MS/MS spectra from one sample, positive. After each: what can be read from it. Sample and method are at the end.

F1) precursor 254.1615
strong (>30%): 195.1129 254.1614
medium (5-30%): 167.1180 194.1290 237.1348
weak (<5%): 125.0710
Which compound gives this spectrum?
Tentatively Verpacamide A, NC(N)=NCCCC1NC(=O)C2CCCN2C1=O or a related isomer (C11H19N5O2, [M+H]+). Class: Carboxylic acids and derivatives. (p = 0.60). Elutes at 0.5 min.
Chance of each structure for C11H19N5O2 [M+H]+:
  Verpacamide A, NC(N)=NCCCC1NC(=O)C2CCCN2C1=O: 0.60
  something else: 0.40
Peak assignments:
  167.1180 C9H15N2O+ (C2H5N3O lost)
  194.1290 C10H16N3O+ (CH4N2O lost)
  195.1129 C10H15N2O2+ (CH5N3 lost)
  237.1348 C11H17N4O2+ (NH3 lost)
  254.1614 C11H20N5O2+ (precursor)

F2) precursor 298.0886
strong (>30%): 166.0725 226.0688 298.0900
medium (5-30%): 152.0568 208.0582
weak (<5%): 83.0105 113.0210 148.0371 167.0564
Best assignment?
Ion C11H17NNaO7+, likely [M+Na]+ of C11H17NO7; structure open. Elutes at 0.6 min.

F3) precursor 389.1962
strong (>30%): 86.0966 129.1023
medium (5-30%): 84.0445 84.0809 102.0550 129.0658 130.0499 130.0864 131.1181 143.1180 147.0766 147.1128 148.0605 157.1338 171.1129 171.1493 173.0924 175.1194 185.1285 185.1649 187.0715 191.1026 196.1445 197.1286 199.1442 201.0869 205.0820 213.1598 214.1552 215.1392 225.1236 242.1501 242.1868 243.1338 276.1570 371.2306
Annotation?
By mass alone: 157.1338 C8H17N2O+, 147.1128 C6H15N2O2+, 147.0766 C5H11N2O3+, 131.1181 C6H15N2O+, 130.0864 C6H12NO2+, 130.0499 C5H8NO3+, 129.0658 C5H9N2O2+, 102.0550 C4H8NO2+, 86.0966 C5H12N+, 84.0809 C5H10N+, 84.0445 C4H6NO+. Commonly read as 86.0966 (leucine or isoleucine immonium), 84.0809 (lysine or pipecolate immonium), 84.0445 (glutamate or glutamine fragment), though other structures fit. Elutes at 0.6 min.

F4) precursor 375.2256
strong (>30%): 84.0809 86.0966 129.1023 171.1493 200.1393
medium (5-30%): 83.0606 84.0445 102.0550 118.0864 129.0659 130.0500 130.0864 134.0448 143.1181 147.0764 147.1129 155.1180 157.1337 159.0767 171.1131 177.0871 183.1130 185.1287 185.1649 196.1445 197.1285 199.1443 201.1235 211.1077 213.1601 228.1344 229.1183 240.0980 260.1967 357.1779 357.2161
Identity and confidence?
Tentative composition C16H31N4O6+. This ion alone may not settle the call. (p = 0.81). Elutes at 0.6 min.
Peak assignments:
  83.0606 C4H7N2+
  84.0445 C4H6NO+
  84.0809 C5H10N+
  86.0966 C5H12N+
  102.0550 C4H8NO2+
  118.0864 C5H12NO2+
  129.0659 C5H9N2O2+
  129.1023 C6H13N2O+
  130.0500 C5H8NO3+
  130.0864 C6H12NO2+
  134.0448 C4H8NO4+
  143.1181 C7H15N2O+
  147.0764 C5H11N2O3+
  147.1129 C6H15N2O2+
  155.1180 C8H15N2O+
  157.1337 C8H17N2O+
  159.0767 C6H11N2O3+
  171.1131 C8H15N2O2+
  171.1493 C9H19N2O+
  177.0871 C6H13N2O4+ (C10H18N2O2 lost)
  183.1130 C9H15N2O2+ (C7H16N2O4 lost)
  185.1287 C9H17N2O2+ (C7H14N2O4 lost)
  185.1649 C10H21N2O+ (C6H10N2O5 lost)
  196.1445 C10H18N3O+ (C6H13NO5 lost)
  197.1285 C10H17N2O2+ (C6H14N2O4 lost)
  199.1443 C10H19N2O2+ (C6H12N2O4 lost)
  200.1393 C9H18N3O2+ (C7H13NO4 lost)
  201.1235 C9H17N2O3+ (C7H14N2O3 lost)
  211.1077 C10H15N2O3+ (C6H16N2O3 lost)
  213.1601 C11H21N2O2+ (C5H10N2O4 lost)
  228.1344 C10H18N3O3+ (C6H13NO3 lost)
  229.1183 C10H17N2O4+ (C6H14N2O2 lost)
  260.1967 C12H26N3O3+ (C4H5NO3 lost)

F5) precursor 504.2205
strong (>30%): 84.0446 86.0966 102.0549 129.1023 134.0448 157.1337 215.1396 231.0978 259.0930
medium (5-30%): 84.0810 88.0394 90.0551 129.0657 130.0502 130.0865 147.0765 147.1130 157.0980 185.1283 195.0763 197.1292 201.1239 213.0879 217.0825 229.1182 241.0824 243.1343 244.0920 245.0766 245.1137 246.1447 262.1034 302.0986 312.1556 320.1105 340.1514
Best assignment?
By mass alone: 157.1337 C8H17N2O+, 147.1130 C6H15N2O2+, 147.0765 C5H11N2O3+, 130.0865 C6H12NO2+, 130.0502 C5H8NO3+, 129.0657 C5H9N2O2+, 102.0549 C4H8NO2+, 90.0551 C3H8NO2+, 88.0394 C3H6NO2+, 86.0966 C5H12N+, 84.0810 C5H10N+, 84.0446 C4H6NO+. Commonly read as 86.0966 (leucine or isoleucine immonium), 84.0810 (lysine or pipecolate immonium), 84.0446 (glutamate or glutamine fragment), though other structures fit. Elutes at 0.6 min.

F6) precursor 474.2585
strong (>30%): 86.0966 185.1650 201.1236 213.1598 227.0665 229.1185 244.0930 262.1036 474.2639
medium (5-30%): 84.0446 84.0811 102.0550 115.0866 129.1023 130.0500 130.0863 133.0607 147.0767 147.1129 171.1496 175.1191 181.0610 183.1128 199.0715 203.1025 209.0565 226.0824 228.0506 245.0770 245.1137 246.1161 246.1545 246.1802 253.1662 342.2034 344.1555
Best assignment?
By mass alone: 171.1496 C9H19N2O+, 147.1129 C6H15N2O2+, 147.0767 C5H11N2O3+, 130.0500 C5H8NO3+, 115.0866 C5H11N2O+, 102.0550 C4H8NO2+, 86.0966 C5H12N+, 84.0811 C5H10N+, 84.0446 C4H6NO+. Commonly read as 86.0966 (leucine or isoleucine immonium), 84.0811 (lysine or pipecolate immonium), 84.0446 (glutamate or glutamine fragment), though other structures fit. Elutes at 0.6 min.

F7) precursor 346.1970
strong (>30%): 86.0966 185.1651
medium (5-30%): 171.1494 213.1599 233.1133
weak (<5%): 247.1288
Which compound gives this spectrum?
Ion C15H28N3O6+, likely [M+H]+ of C15H27N3O6; structure open. Class: Polypeptides. (p = 1.00). Elutes at 0.6 min.
Chance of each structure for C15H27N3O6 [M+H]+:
  Leu-Val-Asp, CC(C)CC(N)C(=O)NC(C(=O)NC(CC(=O)O)C(=O)O)C(C)C: 0.30
  Ile-Val-Asp, CCC(C)C(N)C(=O)NC(C(=O)NC(CC(=O)O)C(=O)O)C(C)C: 0.10
  something else: 0.60
Peak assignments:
  86.0966 C5H12N+
  171.1494 C9H19N2O+ (C6H9NO5 lost)
  185.1651 C10H21N2O+ (C5H7NO5 lost)
  213.1599 C11H21N2O2+ (C4H7NO4 lost)
  233.1133 C9H17N2O5+ (C6H11NO lost)

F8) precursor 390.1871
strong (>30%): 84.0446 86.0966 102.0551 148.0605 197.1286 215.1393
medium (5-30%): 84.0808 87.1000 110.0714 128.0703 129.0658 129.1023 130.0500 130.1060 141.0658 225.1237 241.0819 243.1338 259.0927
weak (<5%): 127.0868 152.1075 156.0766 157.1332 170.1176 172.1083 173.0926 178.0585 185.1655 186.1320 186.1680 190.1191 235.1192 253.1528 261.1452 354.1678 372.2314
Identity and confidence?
Tentatively Leu-Glu-Glu, CC(C)CC(N)C(=O)NC(CCC(=O)O)C(=O)NC(CCC(=O)O)C(=O)O or a related isomer (C16H27N3O8, [M+H]+). Class: Polypeptides. (p = 0.52). Elutes at 0.7 min.
Chance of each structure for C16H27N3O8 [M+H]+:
  Leu-Glu-Glu, CC(C)CC(N)C(=O)NC(CCC(=O)O)C(=O)NC(CCC(=O)O)C(=O)O: 0.40
  Ile-Glu-Glu, CCC(C)C(N)C(=O)NC(CCC(=O)O)C(=O)NC(CCC(=O)O)C(=O)O: 0.06
  something else: 0.54
Peak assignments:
  84.0446 C4H6NO+
  84.0808 C5H10N+
  86.0966 C5H12N+
  102.0551 C4H8NO2+
  110.0714 C5H8N3+
  128.0703 C6H10NO2+
  129.0658 C5H9N2O2+
  129.1023 C6H13N2O+
  130.0500 C5H8NO3+
  141.0658 C6H9N2O2+
  148.0605 C5H10NO4+
  156.0766 C6H10N3O2+
  197.1286 C10H17N2O2+ (C6H11NO6 lost)
  215.1393 C10H19N2O3+ (C6H9NO5 lost)
  225.1237 C11H17N2O3+ (C5H11NO5 lost)
  235.1192 C10H19O6+ (C6H9N3O2 lost)
  241.0819 C10H13N2O5+ (C6H15NO3 lost)
  243.1338 C11H19N2O4+ (C5H9NO4 lost)
  259.0927 C10H15N2O6+ (C6H13NO2 lost)

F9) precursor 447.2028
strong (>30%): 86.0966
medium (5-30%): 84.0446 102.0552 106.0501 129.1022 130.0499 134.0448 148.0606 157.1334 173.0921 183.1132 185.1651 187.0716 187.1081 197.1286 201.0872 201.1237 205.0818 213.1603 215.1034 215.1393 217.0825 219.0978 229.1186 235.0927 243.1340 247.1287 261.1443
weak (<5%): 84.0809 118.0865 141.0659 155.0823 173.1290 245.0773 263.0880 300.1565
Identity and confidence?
Formula candidates: C17H31N6O6S+, score 0.13. By mass alone: 173.0921 C7H13N2O3+, 130.0499 C5H8NO3+, 106.0501 C3H8NO3+, 102.0552 C4H8NO2+, 86.0966 C5H12N+, 84.0446 C4H6NO+. Commonly read as 86.0966 (leucine or isoleucine immonium), though other structures fit. Elutes at 0.7 min.

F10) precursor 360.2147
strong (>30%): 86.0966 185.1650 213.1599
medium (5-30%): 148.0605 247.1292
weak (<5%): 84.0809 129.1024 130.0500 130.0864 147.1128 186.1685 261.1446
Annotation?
Tentatively Ile-Val-Glu, CCC(C)C(N)C(=O)NC(C(=O)NC(CCC(=O)O)C(=O)O)C(C)C or a related isomer (C16H29N3O6, [M+H]+). Class: Polypeptides. (p = 0.52). Elutes at 0.7 min.
Chance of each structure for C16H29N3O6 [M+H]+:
  Leu-Val-Glu, CC(C)CC(N)C(=O)NC(C(=O)NC(CCC(=O)O)C(=O)O)C(C)C: 0.18
  Ile-Val-Glu, CCC(C)C(N)C(=O)NC(C(=O)NC(CCC(=O)O)C(=O)O)C(C)C: 0.09
  Val-Leu-Glu, CC(C)CC(NC(=O)C(N)C(C)C)C(=O)NC(CCC(=O)O)C(=O)O: 0.04
  something else: 0.69
Peak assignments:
  86.0966 C5H12N+
  130.0500 C5H8NO3+
  148.0605 C5H10NO4+
  185.1650 C10H21N2O+ (C6H9NO5 lost)
  213.1599 C11H21N2O2+ (C5H9NO4 lost)
  247.1292 C10H19N2O5+ (C6H11NO lost)
  261.1446 C11H21N2O5+ (C5H9NO lost)

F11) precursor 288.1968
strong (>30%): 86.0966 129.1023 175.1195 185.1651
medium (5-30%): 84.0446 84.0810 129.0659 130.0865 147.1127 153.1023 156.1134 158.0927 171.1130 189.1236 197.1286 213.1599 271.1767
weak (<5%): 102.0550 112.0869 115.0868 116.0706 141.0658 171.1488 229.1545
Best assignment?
By mass alone: 130.0865 C6H12NO2+, 86.0966 C5H12N+, 84.0810 C5H10N+, 84.0446 C4H6NO+. Commonly read as 86.0966 (leucine or isoleucine immonium), 84.0810 (lysine or pipecolate immonium), though other structures fit. Elutes at 0.7 min.

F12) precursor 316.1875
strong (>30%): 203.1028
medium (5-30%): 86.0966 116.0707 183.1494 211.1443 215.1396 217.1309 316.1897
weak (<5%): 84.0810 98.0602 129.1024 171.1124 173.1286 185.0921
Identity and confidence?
Tentatively Ile-Pro-Ser, CCC(C)C(N)C(=O)N1CCCC1C(=O)NC(CO)C(=O)O or a related isomer (C14H25N3O5, [M+H]+). Class: Polypeptides. (p = 0.52). Elutes at 0.8 min.
Chance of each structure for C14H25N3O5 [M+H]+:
  Ile-Pro-Ser, CCC(C)C(N)C(=O)N1CCCC1C(=O)NC(CO)C(=O)O: 0.25
  Leu-Pro-Ser, CC(C)CC(N)C(=O)N1CCCC1C(=O)NC(CO)C(=O)O: 0.20
  something else: 0.55
Peak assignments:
  86.0966 C5H12N+
  116.0707 C5H10NO2+
  173.1286 C8H17N2O2+ (C6H9NO3 lost)
  183.1494 C10H19N2O+ (C4H7NO4 lost)
  203.1028 C8H15N2O4+ (C6H11NO lost)
  211.1443 C11H19N2O2+ (C3H7NO3 lost)
  215.1396 C10H19N2O3+ (C4H7NO2 lost)
  316.1897 C14H26N3O5+ (precursor)

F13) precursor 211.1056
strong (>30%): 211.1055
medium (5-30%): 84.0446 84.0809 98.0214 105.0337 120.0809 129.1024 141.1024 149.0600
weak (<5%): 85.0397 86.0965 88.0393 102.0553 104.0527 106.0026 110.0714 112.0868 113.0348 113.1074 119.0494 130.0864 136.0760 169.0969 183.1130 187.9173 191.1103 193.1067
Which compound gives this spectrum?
Tentative composition C8H16N2NaO3+. (p = 0.66). Elutes at 0.8 min.
Peak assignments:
  84.0446 C4H6NO+ (C4H10NNaO2 lost)
  84.0809 C5H10N+ (C3H6NNaO3 lost)
  85.0397 C3H5N2O+ (C5H11NaO2 lost)
  86.0965 C5H12N+ (C3H4NNaO3 lost)
  88.0393 C3H6NO2+ (C5H10NNaO lost)
  98.0214 C2H5NNaO2+ (C6H11NO lost)
  102.0553 C4H8NO2+ (C4H8NNaO lost)
  105.0337 C7H5O+ (CH11N2NaO2 lost)
  113.0348 C4H5N2O2+ (C4H11NaO lost)
  113.1074 C6H13N2+ (C2H3NaO3 lost)
  119.0494 C8H7O+ (H9N2NaO2 lost)
  120.0809 C8H10N+ (H6NNaO3 lost)
  129.1024 C6H13N2O+ (C2H3NaO2 lost)
  130.0864 C6H12NO2+ (C2H4NNaO lost)
  136.0760 C8H10NO+ (H6NNaO2 lost)
  141.1024 C7H13N2O+ (CH3NaO2 lost)
  169.0969 C8H13N2O2+ (H3NaO lost)
  211.1055 C8H16N2NaO3+ (precursor)

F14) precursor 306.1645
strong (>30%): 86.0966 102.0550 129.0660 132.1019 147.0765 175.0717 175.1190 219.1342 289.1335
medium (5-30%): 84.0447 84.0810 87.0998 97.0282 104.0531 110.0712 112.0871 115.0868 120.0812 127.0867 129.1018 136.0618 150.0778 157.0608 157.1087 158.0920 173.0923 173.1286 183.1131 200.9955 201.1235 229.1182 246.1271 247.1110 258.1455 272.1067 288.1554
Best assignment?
By mass alone: 173.0923 C7H13N2O3+, 158.0920 C6H12N3O2+, 157.0608 C6H9N2O3+, 147.0765 C5H11N2O3+, 129.0660 C5H9N2O2+, 127.0867 C6H11N2O+, 120.0812 C8H10N+, 115.0868 C5H11N2O+, 110.0712 C5H8N3+, 102.0550 C4H8NO2+, 86.0966 C5H12N+, 84.0810 C5H10N+, 84.0447 C4H6NO+. Commonly read as 86.0966 (leucine or isoleucine immonium), 84.0447 (glutamate or glutamine fragment), though other structures fit. Elutes at 0.8 min.

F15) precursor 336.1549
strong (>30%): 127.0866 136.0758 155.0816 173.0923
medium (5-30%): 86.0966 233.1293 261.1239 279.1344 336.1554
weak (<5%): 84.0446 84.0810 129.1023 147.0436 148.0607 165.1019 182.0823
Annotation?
Tentatively Gly-Pro-Tyr, NCC(=O)N1CCCC1C(=O)NC(Cc1ccc(O)cc1)C(=O)O or a related isomer (C16H21N3O5, [M+H]+). (p = 0.62). Elutes at 0.8 min.
Chance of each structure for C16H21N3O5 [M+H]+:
  Gly-Pro-Tyr, NCC(=O)N1CCCC1C(=O)NC(Cc1ccc(O)cc1)C(=O)O: 0.62
  something else: 0.38
Peak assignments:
  86.0966 C5H12N+
  127.0866 C6H11N2O+
  136.0758 C8H10NO+
  155.0816 C7H11N2O2+ (C9H11NO3 lost)
  173.0923 C7H13N2O3+ (C9H9NO2 lost)
  233.1293 C13H17N2O2+ (C3H5NO3 lost)
  261.1239 C14H17N2O3+ (C2H5NO2 lost)
  279.1344 C14H19N2O4+ (C2H3NO lost)
  336.1554 C16H22N3O5+ (precursor)

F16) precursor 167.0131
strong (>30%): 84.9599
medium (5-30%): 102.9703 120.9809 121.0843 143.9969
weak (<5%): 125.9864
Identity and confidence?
Reads as inorganic or metal-containing ion. (p = 0.80). Elutes at 0.9 min.

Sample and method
Source: Bacillus subtilis
Mass spectrometer: Q Exactive
Preparation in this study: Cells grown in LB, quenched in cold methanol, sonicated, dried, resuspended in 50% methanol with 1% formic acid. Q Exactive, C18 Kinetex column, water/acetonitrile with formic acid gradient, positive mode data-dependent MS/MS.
Data set: Bacillus-Fungus interaction IV
